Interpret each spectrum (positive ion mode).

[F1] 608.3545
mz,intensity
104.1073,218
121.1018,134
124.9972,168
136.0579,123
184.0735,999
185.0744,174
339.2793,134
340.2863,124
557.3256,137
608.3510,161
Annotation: Fragments with one fitting formula: 121.1018 C9H13+, 104.1073 C5H14NO+. Possible markers: 104.1073 (choline). No confident formula. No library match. Elutes at 6.8 min.

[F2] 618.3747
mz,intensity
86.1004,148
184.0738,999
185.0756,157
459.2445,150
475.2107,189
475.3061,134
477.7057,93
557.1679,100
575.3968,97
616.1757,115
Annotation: Tentative composition C31H57NO9P+. Elutes at 6.9 min.
Peaks: 475.3061: C28H43O6+ (C3H14NO3P lost) | 475.2107: C22H36O9P+ (C9H21N lost)

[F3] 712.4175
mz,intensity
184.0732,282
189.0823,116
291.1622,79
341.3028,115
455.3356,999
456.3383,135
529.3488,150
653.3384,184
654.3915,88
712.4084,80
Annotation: Tentatively the lipid PS 31:5 (C37H62NO10P, [M+H]+). Elutes at 7.5 min.
Peaks: 529.3488: C25H54O9P+ (C12H9NO lost) | 455.3356: C26H47O6+

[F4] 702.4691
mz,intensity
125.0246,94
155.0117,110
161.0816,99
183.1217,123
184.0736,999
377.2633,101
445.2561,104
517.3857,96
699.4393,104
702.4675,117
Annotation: Tentatively the lipid PS 31:1 (C37H70NO10P, [M+H-H2O]+). Elutes at 8.3 min.
Peaks: 702.4675: C37H69NO9P+ precursor | 517.3857: C32H53O5+ (C5H16NO4P lost) | 445.2561: C19H42O9P+ | 161.0816: C7H13O4+

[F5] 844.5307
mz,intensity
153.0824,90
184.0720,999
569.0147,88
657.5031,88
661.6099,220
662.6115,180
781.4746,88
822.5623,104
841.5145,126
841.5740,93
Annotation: Tentative composition C44H79NO12P+. Elutes at 9.1 min.

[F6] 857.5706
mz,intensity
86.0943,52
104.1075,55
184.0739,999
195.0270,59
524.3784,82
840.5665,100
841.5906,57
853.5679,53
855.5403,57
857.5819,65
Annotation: Tentative composition C46H83NO11P+. The selected precursor is its M+1 isotope peak. Elutes at 9.6 min.

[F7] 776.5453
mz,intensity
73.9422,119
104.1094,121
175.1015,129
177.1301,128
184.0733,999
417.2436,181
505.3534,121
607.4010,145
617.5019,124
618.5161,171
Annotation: Tentatively the lipid PS 35:1 (C41H78NO10P, [M+H]+). This scan alone may not settle the call. Elutes at 9.8 min.
Peaks: 618.5161: C39H71O3P+• | 417.2436: C28H33O3+

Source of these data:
Sample origin: Mus musculus
Instrument: maXis
Health: healthy
Sex: female
Genotype: specific pathogen free
Method: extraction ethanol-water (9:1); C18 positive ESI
Extract: ethanol-water (9:1)
Title: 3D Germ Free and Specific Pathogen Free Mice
